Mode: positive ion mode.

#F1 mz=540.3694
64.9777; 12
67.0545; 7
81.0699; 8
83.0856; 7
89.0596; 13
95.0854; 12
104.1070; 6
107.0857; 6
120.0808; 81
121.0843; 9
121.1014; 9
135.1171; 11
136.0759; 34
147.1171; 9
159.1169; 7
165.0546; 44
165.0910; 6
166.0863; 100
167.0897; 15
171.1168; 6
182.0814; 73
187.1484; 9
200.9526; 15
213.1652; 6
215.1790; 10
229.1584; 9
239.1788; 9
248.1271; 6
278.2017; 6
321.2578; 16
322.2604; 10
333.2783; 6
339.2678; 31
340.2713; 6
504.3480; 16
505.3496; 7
[M+H]+ of C33H49NO5; a weak lead is tyrosinolithocholic acid, CC(CCC(=O)NC(Cc1ccc(O)cc1)C(=O)O)C1CCC2C3CCC4CC(O)CCC4(C)C3CCC12C or something close to it. Class: Steroids and steroid derivatives. (p = 0.52). RT = 5.2 min.
Candidates for C33H49NO5 [M+H]+, with the chance of each: tyrosinolithocholic acid, CC(CCC(=O)NC(Cc1ccc(O)cc1)C(=O)O)C1CCC2C3CCC4CC(O)CCC4(C)C3CCC12C: 0.32; CC(CCC(=O)NC(Cc1ccc(O)cc1)C(=O)O)C1CCC2C3C(O)CC4CCCCC4(C)C3CCC12C (in silico): 0.04; other: 0.64
Peak formulas, by exact mass: 504.3480 = C33H46NO3+ (loss of 2 H2O); 339.2678 = C24H35O+; 333.2783 = C22H37O2+; 321.2578 = C24H33+; 239.1788 = C18H23+; 229.1584 = C16H21O+; 215.1790 = C16H23+; 187.1484 = C14H19+; 182.0814 = C9H12NO3+; 171.1168 = C13H15+; 166.0863 = C9H12NO2+; 165.0910 = C10H13O2+; 165.0546 = C9H9O3+; 159.1169 = C12H15+; 147.1171 = C11H15+; 136.0759 = C8H10NO+; 135.1171 = C10H15+; 121.1014 = C9H13+; 120.0808 = C8H10N+; 107.0857 = C8H11+; 104.1070 = C5H14NO+; 95.0854 = C7H11+; 83.0856 = C6H11+; 81.0699 = C6H9+; 67.0545 = C5H7+

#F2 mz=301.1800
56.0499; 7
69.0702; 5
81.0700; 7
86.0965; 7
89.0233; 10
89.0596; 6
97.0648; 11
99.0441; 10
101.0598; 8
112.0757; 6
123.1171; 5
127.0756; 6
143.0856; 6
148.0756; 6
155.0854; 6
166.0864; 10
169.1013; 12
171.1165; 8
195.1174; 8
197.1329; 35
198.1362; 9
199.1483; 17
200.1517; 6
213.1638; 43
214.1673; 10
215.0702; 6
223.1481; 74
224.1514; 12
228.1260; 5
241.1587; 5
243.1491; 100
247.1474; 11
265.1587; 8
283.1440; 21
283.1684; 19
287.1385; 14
Ion C19H25O3+, likely [M+H]+ of C19H24O3; structure open. (p = 0.94). RT = 4.0 min.
Candidates for C19H24O3 [M+H]+, with the chance of each: Cc1ccc2c(c1)C=CC(C)C2CCC1CC(O)CC(=O)O1: 0.41; 6-[(E)-2-(2-cyclohexylphenyl)ethenyl]-4-hydroxyoxan-2-one, O=C1CC(O)CC(C=Cc2ccccc2C2CCCCC2)O1: 0.04; other: 0.55
Peak formulas, by exact mass: 283.1684 = C19H23O2+ (loss of H2O); 265.1587 = C19H21O+ (loss of 2 H2O); 247.1474 = C19H19+ (loss of 3 H2O); 241.1587 = C17H21O+ (loss of C2H4O2); 223.1481 = C17H19+ (loss of C2H6O3); 215.0702 = C13H11O3+ (loss of C6H14); 213.1638 = C16H21+ (loss of C3H4O3); 199.1483 = C15H19+; 197.1329 = C15H17+; 195.1174 = C15H15+; 171.1165 = C13H15+; 169.1013 = C13H13+; 155.0854 = C12H11+; 143.0856 = C11H11+; 127.0756 = C7H11O2+; 123.1171 = C9H15+; 101.0598 = C5H9O2+; 99.0441 = C5H7O2+; 97.0648 = C6H9O+; 89.0233 = C3H5O3+; 81.0700 = C6H9+; 69.0702 = C5H9+

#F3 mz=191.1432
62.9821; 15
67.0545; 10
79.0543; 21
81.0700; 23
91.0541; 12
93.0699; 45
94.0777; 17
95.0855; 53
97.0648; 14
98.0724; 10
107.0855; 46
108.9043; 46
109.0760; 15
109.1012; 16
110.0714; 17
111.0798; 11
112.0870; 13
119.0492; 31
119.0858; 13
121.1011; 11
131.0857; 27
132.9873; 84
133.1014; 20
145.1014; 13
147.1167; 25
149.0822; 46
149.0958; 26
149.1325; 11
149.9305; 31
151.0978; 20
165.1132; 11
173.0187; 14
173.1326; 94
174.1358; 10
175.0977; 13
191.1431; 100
Composition C13H19O+; not identified further. This scan alone may not settle the call. (p = 0.92). RT = 6.9 min.
Peak formulas, by exact mass: 191.1431 = precursor; 173.1326 = C13H17+ (loss of H2O); 149.1325 = C11H17+ (loss of C2H2O); 149.0958 = C10H13O+ (loss of C3H6); 147.1167 = C11H15+ (loss of C2H4O); 145.1014 = C11H13+ (loss of C2H6O); 133.1014 = C10H13+ (loss of C3H6O); 131.0857 = C10H11+ (loss of C3H8O); 121.1011 = C9H13+ (loss of C4H6O); 119.0858 = C9H11+ (loss of C4H8O); 119.0492 = C8H7O+ (loss of C5H12); 111.0798 = C7H11O+ (loss of C6H8); 109.1012 = C8H13+ (loss of C5H6O); 107.0855 = C8H11+ (loss of C5H8O); 97.0648 = C6H9O+ (loss of C7H10); 95.0855 = C7H11+ (loss of C6H8O); 93.0699 = C7H9+ (loss of C6H10O); 91.0541 = C7H7+; 81.0700 = C6H9+; 79.0543 = C6H7+; 67.0545 = C5H7+

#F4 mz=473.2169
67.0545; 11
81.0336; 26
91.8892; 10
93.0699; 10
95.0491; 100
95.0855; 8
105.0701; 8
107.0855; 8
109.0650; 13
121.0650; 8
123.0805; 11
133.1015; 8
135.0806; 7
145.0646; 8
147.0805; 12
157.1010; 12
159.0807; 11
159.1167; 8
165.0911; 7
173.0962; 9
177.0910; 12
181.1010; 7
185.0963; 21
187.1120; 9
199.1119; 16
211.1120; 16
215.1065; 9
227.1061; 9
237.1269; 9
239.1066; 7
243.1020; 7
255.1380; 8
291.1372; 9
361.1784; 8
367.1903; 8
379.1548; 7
Ion C26H33O8+, likely [M+H]+ of C26H32O8; structure open. This scan alone may not settle the call. (p = 0.79). RT = 3.8 min.
Candidates for C26H32O8 [M+H]+, with the chance of each: deoxylimonoic acid, CC1=C2CC(=O)OC(c3ccoc3)C2(C)CCC1C12COC(=O)CC1OC(C)(C)C2CC(=O)O: 0.21; C=C1C2CCC3(C)C(c4ccoc4)OC(=O)CC13OC1CC(=O)OC(C)(C)C(C(=O)OC)C12C: 0.05; CC1(C)OC2CC(=O)OCC23C1CC(=O)C1(C)C3CCC2(C)C(c3ccoc3)OC(=O)CC21O: 0.03; C=C1C2CCC3(C)C(c4ccoc4)OC(=O)CC13OC1CC(=O)C(C)(C)C(C(O)C(=O)O)C12C: 0.03; other: 0.68
Peak formulas, by exact mass: 379.1548 = C23H23O5+ (loss of C3H10O3); 367.1903 = C23H27O4+; 291.1372 = C20H19O2+; 255.1380 = C17H19O2+; 243.1020 = C15H15O3+; 239.1066 = C16H15O2+; 237.1269 = C17H17O+; 227.1061 = C15H15O2+; 215.1065 = C14H15O2+; 211.1120 = C15H15O+; 199.1119 = C14H15O+; 187.1120 = C13H15O+; 185.0963 = C13H13O+; 181.1010 = C14H13+; 177.0910 = C11H13O2+; 173.0962 = C12H13O+; 165.0911 = C10H13O2+; 159.1167 = C12H15+; 159.0807 = C11H11O+; 157.1010 = C12H13+; 147.0805 = C10H11O+; 145.0646 = C10H9O+; 135.0806 = C9H11O+; 133.1015 = C10H13+; 123.0805 = C8H11O+; 121.0650 = C8H9O+; 109.0650 = C7H9O+; 107.0855 = C8H11+; 105.0701 = C8H9+; 95.0855 = C7H11+; 95.0491 = C6H7O+; 93.0699 = C7H9+; 81.0336 = C5H5O+; 67.0545 = C5H7+

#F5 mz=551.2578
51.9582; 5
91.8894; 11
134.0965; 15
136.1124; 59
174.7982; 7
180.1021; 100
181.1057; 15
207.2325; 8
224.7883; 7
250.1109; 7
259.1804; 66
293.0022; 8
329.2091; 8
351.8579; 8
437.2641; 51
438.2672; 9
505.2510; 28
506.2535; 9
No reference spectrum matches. No confident formula. Fragments with one fitting formula: 136.1124 C9H14N+, 134.0965 C9H12N+. RT = 4.9 min

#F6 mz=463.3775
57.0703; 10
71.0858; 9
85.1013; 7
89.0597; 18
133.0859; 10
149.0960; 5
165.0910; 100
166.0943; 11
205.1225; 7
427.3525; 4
Ion C29H51O4+, likely [M+H]+ of C29H50O4; structure open. Class: Prenol lipids. (p = 0.90). RT = 6.0 min.
Candidates for C29H50O4 [M+H]+, with the chance of each: Cc1c(C)c2c(c(C)c1O)CCC(C)(CCCC(C)CCCC(C)(O)CCCC(C)(C)O)O2: 0.30; Cc1c(C)c2c(c(C)c1O)CCC(C)(CCCC(C)CC(O)CC(C)CCCC(C)(C)O)O2: 0.07; CC1=C(C)C(=O)C(CCC(C)(O)CCCC(C)CCCC(C)CCCC(C)CO)=C(C)C1=O: 0.06; Cc1c(C)c2c(c(C)c1O)CC(OO)C(C)(CCCC(C)CCCC(C)CCCC(C)C)O2: 0.06; other: 0.51
Peak formulas, by exact mass: 205.1225 = C13H17O2+; 165.0910 = C10H13O2+; 149.0960 = C10H13O+; 85.1013 = C6H13+; 71.0858 = C5H11+; 57.0703 = C4H9+

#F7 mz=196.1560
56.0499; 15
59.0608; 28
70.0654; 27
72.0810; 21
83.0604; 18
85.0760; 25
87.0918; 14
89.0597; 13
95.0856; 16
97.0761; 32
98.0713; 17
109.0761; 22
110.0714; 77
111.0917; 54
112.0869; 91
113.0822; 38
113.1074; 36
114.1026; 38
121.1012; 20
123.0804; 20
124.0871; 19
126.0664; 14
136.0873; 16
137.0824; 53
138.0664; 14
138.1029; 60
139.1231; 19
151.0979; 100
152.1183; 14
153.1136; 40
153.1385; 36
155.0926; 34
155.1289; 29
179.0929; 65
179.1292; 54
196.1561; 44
Ion formula probably C9H18N5+. (p = 0.88). RT = 7.4 min.
Peak formulas, by exact mass: 196.1561 = precursor; 179.1292 = C9H15N4+ (loss of NH3); 155.1289 = C7H15N4+ (loss of C2H3N); 153.1136 = C7H13N4+ (loss of C2H5N); 152.1183 = C8H14N3+ (loss of CH4N2); 151.0979 = C7H11N4+ (loss of C2H7N); 139.1231 = C8H15N2+ (loss of CH3N3); 138.1029 = C7H12N3+ (loss of C2H6N2); 137.0824 = C6H9N4+ (loss of C3H9N); 136.0873 = C7H10N3+ (loss of C2H8N2); 124.0871 = C6H10N3+ (loss of C3H8N2); 114.1026 = C5H12N3+ (loss of C4H6N2); 113.1074 = C6H13N2+ (loss of C3H5N3); 113.0822 = C4H9N4+ (loss of C5H9N); 112.0869 = C5H10N3+ (loss of C4H8N2); 111.0917 = C6H11N2+ (loss of C3H7N3); 110.0714 = C5H8N3+ (loss of C4H10N2); 109.0761 = C6H9N2+ (loss of C3H9N3); 98.0713 = C4H8N3+ (loss of C5H10N2); 97.0761 = C5H9N2+ (loss of C4H9N3); 87.0918 = C4H11N2+; 85.0760 = C4H9N2+; 83.0604 = C4H7N2+; 72.0810 = C4H10N+; 70.0654 = C4H8N+; 59.0608 = C2H7N2+; 56.0499 = C3H6N+

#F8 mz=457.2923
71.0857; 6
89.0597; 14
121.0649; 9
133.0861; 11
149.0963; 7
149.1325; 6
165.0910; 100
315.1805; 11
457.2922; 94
Ion C26H42NaO5+, likely [M+Na]+ of C26H42O5; structure open. (p = 0.73). RT = 6.0 min.
Peak formulas, by exact mass: 457.2922 = precursor; 165.0910 = C10H13O2+; 149.1325 = C11H17+; 149.0963 = C10H13O+; 121.0649 = C8H9O+; 71.0857 = C5H11+

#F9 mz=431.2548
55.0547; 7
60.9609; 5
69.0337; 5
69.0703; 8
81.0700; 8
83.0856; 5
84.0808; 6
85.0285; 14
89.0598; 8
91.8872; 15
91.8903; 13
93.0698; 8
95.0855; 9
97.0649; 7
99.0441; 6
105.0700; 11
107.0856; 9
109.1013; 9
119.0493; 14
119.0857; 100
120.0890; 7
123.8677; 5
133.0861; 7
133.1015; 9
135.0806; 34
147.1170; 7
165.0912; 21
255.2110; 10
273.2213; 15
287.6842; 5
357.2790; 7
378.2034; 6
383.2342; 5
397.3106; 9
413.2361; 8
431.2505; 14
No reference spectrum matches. Candidate ion formulas, none certain: C22H40O6P+, score 0.31; C24H35N2O5+, score 0.16. Fragments with one fitting formula: 147.1170 C11H15+, 135.0806 C9H11O+, 133.1015 C10H13+, 133.0861 C6H13O3+, 119.0857 C9H11+, 109.1013 C8H13+, 107.0856 C8H11+, 105.0700 C8H9+, 99.0441 C5H7O2+, 97.0649 C6H9O+, 95.0855 C7H11+, 93.0698 C7H9+, 89.0598 C4H9O2+, 85.0285 C4H5O2+, 84.0808 C5H10N+, 83.0856 C6H11+, 81.0700 C6H9+, 69.0703 C5H9+, 69.0337 C4H5O+, 55.0547 C4H7+. RT = 5.0 min

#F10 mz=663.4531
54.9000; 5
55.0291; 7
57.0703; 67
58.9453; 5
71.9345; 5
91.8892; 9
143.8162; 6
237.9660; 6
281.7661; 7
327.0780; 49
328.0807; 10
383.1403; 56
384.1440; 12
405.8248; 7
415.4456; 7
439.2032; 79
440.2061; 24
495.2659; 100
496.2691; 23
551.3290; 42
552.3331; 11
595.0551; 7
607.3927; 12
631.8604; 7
[M+H]+ of C42H63O4P, probably Tris(2,4-di-tert-butylphenyl)phosphate, CC(C)(C)c1ccc(OP(=O)(Oc2ccc(C(C)(C)C)cc2C(C)(C)C)Oc2ccc(C(C)(C)C)cc2C(C)(C)C)c(C(C)(C)C)c1. (p = 0.82). RT = 7.5 min.
Candidates for C42H63O4P [M+H]+, with the chance of each: Tris(2,4-di-tert-butylphenyl)phosphate, CC(C)(C)c1ccc(OP(=O)(Oc2ccc(C(C)(C)C)cc2C(C)(C)C)Oc2ccc(C(C)(C)C)cc2C(C)(C)C)c(C(C)(C)C)c1: 0.82; other: 0.18
Peak formulas, by exact mass: 607.3927 = C38H56O4P+ (loss of C4H8); 551.3290 = C34H48O4P+; 495.2659 = C30H40O4P+; 439.2032 = C26H32O4P+; 383.1403 = C22H24O4P+; 327.0780 = C18H16O4P+; 57.0703 = C4H9+

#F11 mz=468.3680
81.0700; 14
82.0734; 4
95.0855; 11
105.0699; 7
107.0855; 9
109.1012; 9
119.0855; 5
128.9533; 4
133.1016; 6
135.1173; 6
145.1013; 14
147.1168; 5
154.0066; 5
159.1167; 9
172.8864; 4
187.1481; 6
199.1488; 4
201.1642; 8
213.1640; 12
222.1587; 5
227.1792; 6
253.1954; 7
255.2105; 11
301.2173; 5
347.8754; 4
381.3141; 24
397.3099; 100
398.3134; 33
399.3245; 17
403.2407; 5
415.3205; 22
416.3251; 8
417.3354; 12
[M+NH4]+ of C27H46O5, probably trihydroxycholestanoic acid, CC(CCCC(C)C1CCC2C3C(O)CC4CC(O)CCC4(C)C3CC(O)C12C)C(=O)O. Class: Steroids and steroid derivatives. (p = 0.73). RT = 4.4 min.
Candidates for C27H46O5 [M+NH4]+, with the chance of each: trihydroxycholestanoic acid, CC(CCCC(C)C1CCC2C3C(O)CC4CC(O)CCC4(C)C3CC(O)C12C)C(=O)O: 0.73; CC(CCCC(C)C1CC(O)C2C3C(O)CC4CC(O)CCC4(C)C3CCC12C)C(=O)O: 0.03; other: 0.24
Peak formulas, by exact mass: 415.3205 = C27H43O3+ (loss of 2 H2O + NH3); 397.3099 = C27H41O2+ (loss of H9NO3); 255.2105 = C19H27+; 253.1954 = C19H25+; 227.1792 = C17H23+; 213.1640 = C16H21+; 201.1642 = C15H21+; 199.1488 = C15H19+; 187.1481 = C14H19+; 159.1167 = C12H15+; 147.1168 = C11H15+; 145.1013 = C11H13+; 135.1173 = C10H15+; 133.1016 = C10H13+; 119.0855 = C9H11+; 109.1012 = C8H13+; 107.0855 = C8H11+; 105.0699 = C8H9+; 95.0855 = C7H11+; 81.0700 = C6H9+

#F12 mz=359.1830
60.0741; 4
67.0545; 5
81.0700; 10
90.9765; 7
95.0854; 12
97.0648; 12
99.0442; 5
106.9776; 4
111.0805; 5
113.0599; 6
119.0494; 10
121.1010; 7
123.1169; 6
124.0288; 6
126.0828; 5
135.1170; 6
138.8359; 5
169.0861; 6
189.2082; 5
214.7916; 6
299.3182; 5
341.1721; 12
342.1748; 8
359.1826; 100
Ion formula probably C19H28NaO5+. (p = 0.54). RT = 4.3 min.
Peak formulas, by exact mass: 359.1826 = precursor; 341.1721 = C19H26NaO4+ (loss of H2O); 169.0861 = C9H13O3+; 135.1170 = C10H15+; 123.1169 = C9H15+; 121.1010 = C9H13+; 119.0494 = C8H7O+; 113.0599 = C6H9O2+; 111.0805 = C7H11O+; 99.0442 = C5H7O2+; 97.0648 = C6H9O+; 95.0854 = C7H11+; 81.0700 = C6H9+; 67.0545 = C5H7+

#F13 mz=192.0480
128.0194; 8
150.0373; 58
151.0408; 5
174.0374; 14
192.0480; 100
Ion C10H10NOS+, likely [M+H]+ of C10H9NOS; structure open. (p = 0.74). RT = 4.1 min.
Peak formulas, by exact mass: 192.0480 = precursor; 174.0374 = C10H8NS+ (loss of H2O); 150.0373 = C8H8NS+ (loss of C2H2O)

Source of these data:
Sample origin: Homo sapiens
Instrument: Q Exactive
Preparation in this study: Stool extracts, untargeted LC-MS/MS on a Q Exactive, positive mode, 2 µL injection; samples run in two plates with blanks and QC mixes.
Method: positive mode, Q Exactive
Material: stool
Clinical group: schizophrenia
Title: Schizophrenia and aging study
Keywords: Metabolomics, Stool, LC/MS
